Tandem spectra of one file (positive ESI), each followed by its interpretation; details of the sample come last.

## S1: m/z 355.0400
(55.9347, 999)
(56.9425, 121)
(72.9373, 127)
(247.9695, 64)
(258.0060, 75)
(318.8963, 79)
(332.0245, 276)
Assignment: Likely inorganic or metal-containing ion. Retention time: 0.3 min.

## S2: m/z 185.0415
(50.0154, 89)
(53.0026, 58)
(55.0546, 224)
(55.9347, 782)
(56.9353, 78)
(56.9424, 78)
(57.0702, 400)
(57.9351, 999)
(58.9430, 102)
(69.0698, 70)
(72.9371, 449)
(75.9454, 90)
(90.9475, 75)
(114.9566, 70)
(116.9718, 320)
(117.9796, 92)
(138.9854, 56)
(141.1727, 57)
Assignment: Ion formula probably C6H10NaO5+. The call may need more than this one scan. Some main peaks are unassigned, so the spectrum may be mixed. Retention time: 0.3 min.

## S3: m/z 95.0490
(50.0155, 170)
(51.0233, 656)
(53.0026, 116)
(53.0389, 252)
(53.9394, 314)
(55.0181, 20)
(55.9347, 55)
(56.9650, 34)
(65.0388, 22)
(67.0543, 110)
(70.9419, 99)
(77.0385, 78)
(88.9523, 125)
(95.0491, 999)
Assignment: [M+H]+ of C6H6O, probably Phenol, Oc1ccccc1. Retention time: 0.3 min.
Chance of each structure for C6H6O [M+H]+: 0.76 Phenol, Oc1ccccc1 | 0.24 something else
Annotated peaks: 50.0155 C4H2+• | 51.0233 C4H3+ | 53.0026 C3HO+ | 53.0389 C4H5+ | 67.0543 C5H7+ | 77.0385 C6H5+ phenyl | 95.0491 C6H7O+ precursor

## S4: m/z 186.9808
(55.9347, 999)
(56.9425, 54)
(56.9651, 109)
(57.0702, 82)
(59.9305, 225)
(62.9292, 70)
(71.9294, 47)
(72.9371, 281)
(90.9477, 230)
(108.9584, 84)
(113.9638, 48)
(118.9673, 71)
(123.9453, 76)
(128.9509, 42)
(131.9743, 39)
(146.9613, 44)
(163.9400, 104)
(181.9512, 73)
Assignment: Likely inorganic or metal-containing ion. Retention time: 0.3 min.

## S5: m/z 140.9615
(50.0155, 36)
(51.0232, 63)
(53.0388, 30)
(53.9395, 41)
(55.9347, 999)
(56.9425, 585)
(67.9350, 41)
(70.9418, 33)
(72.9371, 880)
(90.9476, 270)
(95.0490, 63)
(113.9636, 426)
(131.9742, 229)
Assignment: Likely inorganic or metal-containing ion. Retention time: 0.3 min.

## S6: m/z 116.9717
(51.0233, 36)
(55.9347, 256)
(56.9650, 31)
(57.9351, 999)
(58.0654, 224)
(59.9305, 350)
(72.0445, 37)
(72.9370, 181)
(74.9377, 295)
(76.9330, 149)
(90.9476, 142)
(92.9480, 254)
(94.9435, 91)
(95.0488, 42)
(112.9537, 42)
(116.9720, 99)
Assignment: Likely inorganic or metal-containing ion. Retention time: 0.3 min.

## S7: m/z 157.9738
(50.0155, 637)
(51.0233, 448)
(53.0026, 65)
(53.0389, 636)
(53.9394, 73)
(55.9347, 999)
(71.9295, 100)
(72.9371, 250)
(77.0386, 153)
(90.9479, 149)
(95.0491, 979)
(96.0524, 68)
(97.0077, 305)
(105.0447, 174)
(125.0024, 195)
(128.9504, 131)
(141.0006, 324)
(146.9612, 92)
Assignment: No confident formula. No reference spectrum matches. Retention time: 0.7 min.

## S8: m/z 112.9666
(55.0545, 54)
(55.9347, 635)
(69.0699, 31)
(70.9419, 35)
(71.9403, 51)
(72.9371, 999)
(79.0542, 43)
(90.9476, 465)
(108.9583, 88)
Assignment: Likely inorganic or metal-containing ion. Retention time: 0.8 min.

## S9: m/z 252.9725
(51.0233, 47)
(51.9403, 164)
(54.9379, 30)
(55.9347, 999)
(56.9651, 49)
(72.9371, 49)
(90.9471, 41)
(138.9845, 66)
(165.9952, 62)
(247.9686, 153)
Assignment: Likely inorganic or metal-containing ion. Retention time: 0.9 min.

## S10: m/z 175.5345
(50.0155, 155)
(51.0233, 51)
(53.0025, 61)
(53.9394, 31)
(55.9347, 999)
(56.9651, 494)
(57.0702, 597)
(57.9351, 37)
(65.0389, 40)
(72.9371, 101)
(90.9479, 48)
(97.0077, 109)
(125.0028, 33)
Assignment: No confident formula. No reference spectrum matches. Retention time: 1.0 min.

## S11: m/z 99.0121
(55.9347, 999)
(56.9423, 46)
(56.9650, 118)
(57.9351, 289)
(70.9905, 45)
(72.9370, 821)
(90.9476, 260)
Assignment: Likely inorganic or metal-containing ion. Retention time: 1.0 min.

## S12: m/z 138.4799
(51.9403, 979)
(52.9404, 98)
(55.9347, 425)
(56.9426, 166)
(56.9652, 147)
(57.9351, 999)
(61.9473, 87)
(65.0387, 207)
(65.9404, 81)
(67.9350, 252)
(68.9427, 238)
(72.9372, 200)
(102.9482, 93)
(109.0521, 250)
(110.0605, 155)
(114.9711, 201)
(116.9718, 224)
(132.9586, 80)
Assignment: No confident formula. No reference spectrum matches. Retention time: 1.0 min.

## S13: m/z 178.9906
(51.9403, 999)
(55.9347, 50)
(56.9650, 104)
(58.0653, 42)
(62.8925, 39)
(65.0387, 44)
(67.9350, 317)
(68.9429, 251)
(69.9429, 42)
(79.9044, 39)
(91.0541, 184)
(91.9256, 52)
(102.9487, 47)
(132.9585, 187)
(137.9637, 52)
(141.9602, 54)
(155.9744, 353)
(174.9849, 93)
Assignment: Likely inorganic or metal-containing ion. Retention time: 1.0 min.

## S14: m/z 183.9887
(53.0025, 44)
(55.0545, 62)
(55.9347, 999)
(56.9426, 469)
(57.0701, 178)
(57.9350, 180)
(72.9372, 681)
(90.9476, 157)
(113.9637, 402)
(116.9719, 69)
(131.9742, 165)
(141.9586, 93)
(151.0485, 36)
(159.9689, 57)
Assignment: Likely inorganic or metal-containing ion. Retention time: 1.0 min.

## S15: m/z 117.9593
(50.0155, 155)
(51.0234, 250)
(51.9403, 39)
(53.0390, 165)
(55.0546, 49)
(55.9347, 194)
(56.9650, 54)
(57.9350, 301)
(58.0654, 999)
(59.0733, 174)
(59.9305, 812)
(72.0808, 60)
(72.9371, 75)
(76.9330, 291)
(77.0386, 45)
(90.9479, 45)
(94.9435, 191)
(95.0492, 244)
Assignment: No confident formula. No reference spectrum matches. Retention time: 1.0 min.

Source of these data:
Organism or sample type: Homo sapiens
Instrument: Q Exactive
Material: plasma
Clinical group: first episode psychosis
Study: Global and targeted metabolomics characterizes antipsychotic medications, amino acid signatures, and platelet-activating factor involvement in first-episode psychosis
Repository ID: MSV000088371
